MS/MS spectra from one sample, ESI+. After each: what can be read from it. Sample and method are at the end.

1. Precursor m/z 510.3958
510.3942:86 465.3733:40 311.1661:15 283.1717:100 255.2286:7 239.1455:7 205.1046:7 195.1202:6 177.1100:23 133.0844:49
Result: Losses from the precursor: CH3NO to 465.3733. Fragments with one fitting formula: 133.0844 C6H13O3+. Commonly read as 133.0844 (polyethylene glycol unit), though other structures fit. Candidate ion formulas, none certain: C26H56NO8+, score 0.35. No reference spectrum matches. RT = 10.9 min

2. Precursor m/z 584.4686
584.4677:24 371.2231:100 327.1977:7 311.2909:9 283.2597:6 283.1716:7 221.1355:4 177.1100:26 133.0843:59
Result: Tentative composition C30H66NO9+. Class: Organooxygen compounds. (p = 0.66). RT = 10.9 min.
Candidates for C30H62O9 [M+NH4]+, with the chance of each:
- CCCCCCCCCCCCCCOCCOCCOCCOCCOCCOCCOCCOCCO (47%)
- something else (53%)
Peak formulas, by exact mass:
- 133.0843 C6H13O3+
- 177.1100 C8H17O4+
- 221.1355 C10H21O5+
- 283.1716 C12H27O7+
- 283.2597 C18H35O2+
- 311.2909 C20H39O2+
- 327.1977 C14H31O8+
- 371.2231 C16H35O9+
- 584.4677 C30H66NO9+ (precursor)

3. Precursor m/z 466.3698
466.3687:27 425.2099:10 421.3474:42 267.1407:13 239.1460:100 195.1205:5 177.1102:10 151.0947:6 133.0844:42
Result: C24H52NO7+; most likely C24H48O7 as [M+NH4]+. No structure assigned. (p = 0.71). RT = 10.9 min.
Peak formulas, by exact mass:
- 151.0947 C6H15O4+
- 195.1205 C8H19O5+
- 239.1460 C10H23O6+
- 267.1407 C11H23O7+
- 421.3474 C23H49O6+ (CH3NO lost)
- 466.3687 C24H52NO7+ (precursor)

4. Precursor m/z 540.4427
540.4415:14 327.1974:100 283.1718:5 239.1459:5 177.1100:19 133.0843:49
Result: C28H62NO8+; most likely C28H58O8 as [M+NH4]+. No structure assigned. Class: Organooxygen compounds. (p = 0.82). RT = 10.9 min.
Candidates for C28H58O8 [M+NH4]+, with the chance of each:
- CCCCCCCCCCCCCCOCCOCCOCCOCCOCCOCCOCCO (51%)
- CCCCCCCCCCCCC(C)OCCOCCOCCOCCOCCOCCOCCO (in silico) (3%)
- something else (46%)
Peak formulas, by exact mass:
- 239.1459 C10H23O6+
- 283.1718 C12H27O7+
- 327.1974 C14H31O8+
- 540.4415 C28H62NO8+ (precursor)

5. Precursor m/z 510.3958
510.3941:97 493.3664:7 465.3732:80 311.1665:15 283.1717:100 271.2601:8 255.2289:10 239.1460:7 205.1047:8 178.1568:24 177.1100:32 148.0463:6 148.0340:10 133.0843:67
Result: Losses from the precursor: CH3NO to 465.3732. Fragments with one fitting formula: 133.0843 C6H13O3+. Commonly read as 133.0843 (polyethylene glycol unit), though other structures fit. Candidate ion formulas, none certain: C26H56NO8+, score 0.33. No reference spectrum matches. RT = 11.0 min

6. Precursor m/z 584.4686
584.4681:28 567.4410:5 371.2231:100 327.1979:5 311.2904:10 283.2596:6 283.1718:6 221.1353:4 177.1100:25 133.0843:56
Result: Tentative composition C30H66NO9+. Class: Organooxygen compounds. (p = 0.66). RT = 11.0 min.
Candidates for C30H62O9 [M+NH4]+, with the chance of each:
- CCCCCCCCCCCCCCOCCOCCOCCOCCOCCOCCOCCOCCO (47%)
- something else (53%)
Peak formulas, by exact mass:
- 133.0843 C6H13O3+
- 177.1100 C8H17O4+
- 221.1353 C10H21O5+
- 283.1718 C12H27O7+
- 283.2596 C18H35O2+
- 311.2904 C20H39O2+
- 327.1979 C14H31O8+
- 371.2231 C16H35O9+
- 567.4410 C30H63O9+ (NH3 lost)
- 584.4681 C30H66NO9+ (precursor)

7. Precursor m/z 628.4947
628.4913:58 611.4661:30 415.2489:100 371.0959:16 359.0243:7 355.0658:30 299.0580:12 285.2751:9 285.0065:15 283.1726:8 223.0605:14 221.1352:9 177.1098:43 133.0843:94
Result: C32H70NO10+; most likely C32H66O10 as [M+NH4]+. No structure assigned. (p = 0.85). RT = 11.1 min.
Candidates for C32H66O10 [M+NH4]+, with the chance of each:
- CCCCCCCCCCCCCCOCCOCCOCCOCCOCCOCCOCCOCCOCCO (39%)
- CCCCCCCCCCCCC(C)OCCOCCOCCOCCOCCOCCOCCOCCOCCO (in silico) (4%)
- something else (57%)
Peak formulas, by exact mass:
- 133.0843 C6H13O3+
- 177.1098 C8H17O4+
- 221.1352 C10H21O5+
- 283.1726 C12H27O7+
- 285.2751 C18H37O2+
- 415.2489 C18H39O10+
- 611.4661 C32H67O10+ (NH3 lost)
- 628.4913 C32H70NO10+ (precursor)

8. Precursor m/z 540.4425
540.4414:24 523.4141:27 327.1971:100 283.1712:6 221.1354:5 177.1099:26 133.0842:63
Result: C28H62NO8+; most likely C28H58O8 as [M+NH4]+. No structure assigned. (p = 0.86). RT = 11.1 min.
Candidates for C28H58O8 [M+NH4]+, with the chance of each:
- CCCCCCCCCCCCCCOCCOCCOCCOCCOCCOCCOCCO (26%)
- CCCCCCCCCCCCC(C)OCCOCCOCCOCCOCCOCCOCCO (in silico) (6%)
- something else (68%)
Peak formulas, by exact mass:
- 283.1712 C12H27O7+
- 327.1971 C14H31O8+
- 523.4141 C28H59O8+ (NH3 lost)
- 540.4414 C28H62NO8+ (precursor)

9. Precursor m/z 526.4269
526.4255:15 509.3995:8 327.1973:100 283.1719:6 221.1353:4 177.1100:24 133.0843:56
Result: C27H60NO8+; most likely C27H56O8 as [M+NH4]+. No structure assigned. Class: Organooxygen compounds. (p = 0.89). RT = 11.2 min.
Peak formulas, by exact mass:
- 221.1353 C10H21O5+
- 283.1719 C12H27O7+
- 327.1973 C14H31O8+
- 509.3995 C27H57O8+ (NH3 lost)
- 526.4255 C27H60NO8+ (precursor)

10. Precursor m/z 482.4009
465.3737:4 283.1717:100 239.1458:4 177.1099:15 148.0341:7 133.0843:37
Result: C25H56NO7+; most likely C25H52O7 as [M+NH4]+. No structure assigned. (p = 0.87). RT = 11.2 min.
Candidates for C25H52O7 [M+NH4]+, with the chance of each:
- CCCCCCCCCCCCCOCCOCCOCCOCCOCCOCCO (24%)
- CCCCCCCCCCCC(C)OCCOCCOCCOCCOCCOCCO (in silico) (8%)
- something else (68%)
Peak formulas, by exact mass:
- 239.1458 C10H23O6+
- 283.1717 C12H27O7+
- 465.3737 C25H53O7+ (NH3 lost)

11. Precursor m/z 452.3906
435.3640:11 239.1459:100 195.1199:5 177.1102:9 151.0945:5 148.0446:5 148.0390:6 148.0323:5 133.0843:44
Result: [M+NH4]+ of C24H50O6; a weak lead is CCCCCCCCCCCCCCOCCOCCOCCOCCOCCO or something close to it. Class: Organooxygen compounds. (p = 0.50). RT = 11.2 min.
Candidates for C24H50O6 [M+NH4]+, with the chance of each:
- CCCCCCCCCCCCCCOCCOCCOCCOCCOCCO (43%)
- CCCCCCCCCCCCC(C)OCCOCCOCCOCCOCCO (in silico) (5%)
- something else (52%)
Peak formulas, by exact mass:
- 151.0945 C6H15O4+
- 195.1199 C8H19O5+
- 239.1459 C10H23O6+
- 435.3640 C24H51O6+ (NH3 lost)

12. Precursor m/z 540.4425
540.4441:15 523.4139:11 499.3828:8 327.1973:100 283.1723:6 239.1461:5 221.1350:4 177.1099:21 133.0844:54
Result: C28H62NO8+; most likely C28H58O8 as [M+NH4]+. No structure assigned. (p = 0.84). RT = 11.2 min.
Candidates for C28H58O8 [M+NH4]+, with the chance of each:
- CCCCCCCCCCCCCCOCCOCCOCCOCCOCCOCCOCCO (26%)
- CCCCCCCCCCCCC(C)OCCOCCOCCOCCOCCOCCOCCO (in silico) (6%)
- something else (68%)
Peak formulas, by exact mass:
- 221.1350 C10H21O5+
- 239.1461 C10H23O6+
- 283.1723 C12H27O7+
- 327.1973 C14H31O8+
- 523.4139 C28H59O8+ (NH3 lost)
- 540.4441 C28H62NO8+ (precursor)

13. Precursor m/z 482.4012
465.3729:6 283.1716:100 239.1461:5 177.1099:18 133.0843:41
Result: C25H56NO7+; most likely C25H52O7 as [M+NH4]+. No structure assigned. (p = 0.88). RT = 11.3 min.
Candidates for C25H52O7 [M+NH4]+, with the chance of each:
- CCCCCCCCCCCCCOCCOCCOCCOCCOCCOCCO (24%)
- CCCCCCCCCCCC(C)OCCOCCOCCOCCOCCOCCO (in silico) (8%)
- something else (68%)
Peak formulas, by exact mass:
- 239.1461 C10H23O6+
- 283.1716 C12H27O7+
- 465.3729 C25H53O7+ (NH3 lost)

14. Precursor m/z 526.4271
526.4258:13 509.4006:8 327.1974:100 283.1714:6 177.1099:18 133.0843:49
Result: C27H60NO8+; most likely C27H56O8 as [M+NH4]+. No structure assigned. (p = 0.89). RT = 11.3 min.
Peak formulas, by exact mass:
- 283.1714 C12H27O7+
- 327.1974 C14H31O8+
- 526.4258 C27H60NO8+ (precursor)

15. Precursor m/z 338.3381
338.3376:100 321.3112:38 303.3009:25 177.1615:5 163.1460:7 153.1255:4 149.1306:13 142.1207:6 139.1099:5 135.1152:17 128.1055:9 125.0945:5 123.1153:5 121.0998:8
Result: A weak lead: FA 22:1 amide, C22H43NO, [M+H]+. (p = 0.54). RT = 11.4 min.
Peak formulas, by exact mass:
- 121.0998 C9H13+
- 123.1153 C9H15+
- 125.0945 C8H13O+
- 128.1055 C7H14NO+
- 135.1152 C10H15+
- 139.1099 C9H15O+
- 142.1207 C8H16NO+
- 149.1306 C11H17+
- 153.1255 C10H17O+
- 163.1460 C12H19+
- 177.1615 C13H21+
- 303.3009 C22H39+ (H2O + NH3 lost)
- 321.3112 C22H41O+ (NH3 lost)
- 338.3376 C22H44NO+ (precursor)

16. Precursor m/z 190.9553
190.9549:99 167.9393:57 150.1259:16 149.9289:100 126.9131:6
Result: Reads as inorganic or metal-containing ion. (p = 0.80). RT = 11.4 min

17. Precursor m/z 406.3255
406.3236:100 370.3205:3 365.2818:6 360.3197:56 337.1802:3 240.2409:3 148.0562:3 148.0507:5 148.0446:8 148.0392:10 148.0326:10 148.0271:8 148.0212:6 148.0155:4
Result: Tentative composition C23H45NNaO3+. A better scan would help confirm this. (p = 0.73). RT = 11.5 min.
Candidates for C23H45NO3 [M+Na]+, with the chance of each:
- Serinolamide A, CCCCCCCCCCCCCC=CCCC(=O)N(C)C(CO)COC (12%)
- something else (88%)
Peak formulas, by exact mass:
- 360.3197 C22H43NNaO+ (CH2O2 lost)
- 406.3236 C23H45NNaO3+ (precursor)

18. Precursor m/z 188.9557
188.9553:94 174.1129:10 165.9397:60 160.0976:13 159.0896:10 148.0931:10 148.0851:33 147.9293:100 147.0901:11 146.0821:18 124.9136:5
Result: No confident formula. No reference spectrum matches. RT = 11.5 min

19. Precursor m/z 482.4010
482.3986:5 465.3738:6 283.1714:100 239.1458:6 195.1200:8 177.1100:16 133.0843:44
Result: C25H56NO7+; most likely C25H52O7 as [M+NH4]+. No structure assigned. Class: Organooxygen compounds. (p = 0.88). RT = 11.5 min.
Candidates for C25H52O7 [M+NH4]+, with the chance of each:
- CCCCCCCCCCCCCOCCOCCOCCOCCOCCOCCO (24%)
- CCCCCCCCCCCC(C)OCCOCCOCCOCCOCCOCCO (in silico) (8%)
- something else (68%)
Peak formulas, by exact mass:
- 195.1200 C8H19O5+
- 239.1458 C10H23O6+
- 283.1714 C12H27O7+
- 465.3738 C25H53O7+ (NH3 lost)
- 482.3986 C25H56NO7+ (precursor)

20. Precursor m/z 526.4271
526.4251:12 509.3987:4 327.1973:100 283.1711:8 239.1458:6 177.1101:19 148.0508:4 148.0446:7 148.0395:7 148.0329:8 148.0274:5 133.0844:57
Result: C27H60NO8+; most likely C27H56O8 as [M+NH4]+. No structure assigned. Class: Organooxygen compounds. A better scan would help confirm this. (p = 0.80). RT = 11.6 min.
Peak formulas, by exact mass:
- 239.1458 C10H23O6+
- 283.1711 C12H27O7+
- 327.1973 C14H31O8+
- 509.3987 C27H57O8+ (NH3 lost)
- 526.4251 C27H60NO8+ (precursor)

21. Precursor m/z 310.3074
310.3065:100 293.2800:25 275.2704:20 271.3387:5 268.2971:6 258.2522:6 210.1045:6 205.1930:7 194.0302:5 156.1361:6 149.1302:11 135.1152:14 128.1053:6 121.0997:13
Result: A weak lead: FA 20:1 amide, C20H39NO, [M+H]+. (p = 0.51). RT = 11.6 min.
Peak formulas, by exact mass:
- 121.0997 C9H13+
- 128.1053 C7H14NO+
- 135.1152 C10H15+
- 149.1302 C11H17+
- 156.1361 C9H18NO+
- 268.2971 C18H38N+ (C2H2O lost)
- 275.2704 C20H35+ (H2O + NH3 lost)
- 293.2800 C20H37O+ (NH3 lost)
- 310.3065 C20H40NO+ (precursor)

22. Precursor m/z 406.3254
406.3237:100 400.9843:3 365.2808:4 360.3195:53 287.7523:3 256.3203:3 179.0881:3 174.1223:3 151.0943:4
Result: C23H45NNaO3+; most likely C23H45NO3 as [M+Na]+. No structure assigned. (p = 0.74). RT = 11.6 min.
Candidates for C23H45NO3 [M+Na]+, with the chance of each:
- Serinolamide A, CCCCCCCCCCCCCC=CCCC(=O)N(C)C(CO)COC (19%)
- 11-(dodecanoylamino)undecanoic acid, CCCCCCCCCCCC(=O)NCCCCCCCCCCC(=O)O (3%)
- something else (78%)
Peak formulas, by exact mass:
- 174.1223 C10H17NNa+
- 360.3195 C22H43NNaO+ (CH2O2 lost)
- 406.3237 C23H45NNaO3+ (precursor)

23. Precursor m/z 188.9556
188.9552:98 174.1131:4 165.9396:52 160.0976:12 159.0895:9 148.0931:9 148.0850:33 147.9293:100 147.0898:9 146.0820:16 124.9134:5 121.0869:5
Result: No confident formula. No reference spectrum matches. RT = 11.6 min

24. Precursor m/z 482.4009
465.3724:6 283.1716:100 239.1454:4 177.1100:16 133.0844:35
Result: C25H56NO7+; most likely C25H52O7 as [M+NH4]+. No structure assigned. (p = 0.86). RT = 11.6 min.
Candidates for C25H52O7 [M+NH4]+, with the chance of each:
- CCCCCCCCCCCCCOCCOCCOCCOCCOCCOCCO (24%)
- CCCCCCCCCCCC(C)OCCOCCOCCOCCOCCOCCO (in silico) (8%)
- something else (68%)
Peak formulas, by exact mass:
- 239.1454 C10H23O6+
- 283.1716 C12H27O7+
- 465.3724 C25H53O7+ (NH3 lost)

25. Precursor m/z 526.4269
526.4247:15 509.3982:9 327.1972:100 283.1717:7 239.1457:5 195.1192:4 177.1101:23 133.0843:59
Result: C27H60NO8+; most likely C27H56O8 as [M+NH4]+. No structure assigned. Class: Organooxygen compounds. (p = 0.89). RT = 11.7 min.
Peak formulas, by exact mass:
- 239.1457 C10H23O6+
- 283.1717 C12H27O7+
- 327.1972 C14H31O8+
- 509.3982 C27H57O8+ (NH3 lost)
- 526.4247 C27H60NO8+ (precursor)

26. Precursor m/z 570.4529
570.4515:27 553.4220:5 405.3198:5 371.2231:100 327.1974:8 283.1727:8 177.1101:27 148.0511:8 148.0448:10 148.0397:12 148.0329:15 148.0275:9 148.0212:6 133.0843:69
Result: C29H64NO9+; most likely C29H60O9 as [M+NH4]+. No structure assigned. A better scan would help confirm this. (p = 0.77). RT = 11.7 min.
Candidates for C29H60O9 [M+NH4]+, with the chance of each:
- CCCCCCCCCCCC(C)OCCOCCOCCOCCOCCOCCOCCOCCO (17%)
- CCCCCCCCCCCCCOCCOCCOCCOCCOCCOCCOCCOCCO (5%)
- something else (78%)
Peak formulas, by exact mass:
- 133.0843 C6H13O3+
- 177.1101 C8H17O4+
- 283.1727 C12H27O7+
- 327.1974 C14H31O8+
- 371.2231 C16H35O9+
- 570.4515 C29H64NO9+ (precursor)

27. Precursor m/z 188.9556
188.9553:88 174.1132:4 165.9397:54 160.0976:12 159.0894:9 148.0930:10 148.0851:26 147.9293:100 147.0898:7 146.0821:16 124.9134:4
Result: No confident formula. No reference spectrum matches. RT = 11.8 min

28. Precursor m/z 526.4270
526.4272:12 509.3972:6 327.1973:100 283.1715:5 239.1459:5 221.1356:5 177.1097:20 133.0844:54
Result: C27H60NO8+; most likely C27H56O8 as [M+NH4]+. No structure assigned. Class: Organooxygen compounds. (p = 0.88). RT = 11.8 min.
Peak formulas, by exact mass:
- 239.1459 C10H23O6+
- 283.1715 C12H27O7+
- 327.1973 C14H31O8+
- 526.4272 C27H60NO8+ (precursor)

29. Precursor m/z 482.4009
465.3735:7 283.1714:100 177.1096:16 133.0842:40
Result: C25H56NO7+; most likely C25H52O7 as [M+NH4]+. No structure assigned. (p = 0.86). RT = 11.8 min.
Candidates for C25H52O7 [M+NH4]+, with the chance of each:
- CCCCCCCCCCCCCOCCOCCOCCOCCOCCOCCO (24%)
- CCCCCCCCCCCC(C)OCCOCCOCCOCCOCCOCCO (in silico) (8%)
- something else (68%)
Peak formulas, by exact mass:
- 283.1714 C12H27O7+
- 465.3735 C25H53O7+ (NH3 lost)

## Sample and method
Instrument: Orbitrap Fusion
Study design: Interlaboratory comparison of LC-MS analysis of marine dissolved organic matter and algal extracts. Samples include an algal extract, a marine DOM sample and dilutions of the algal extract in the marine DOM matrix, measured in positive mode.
Method: positive mode MS2, Orbitrap Fusion
Run type: blank
Dataset: DOM Interlab-LCMS 2021 - lab20
Accession: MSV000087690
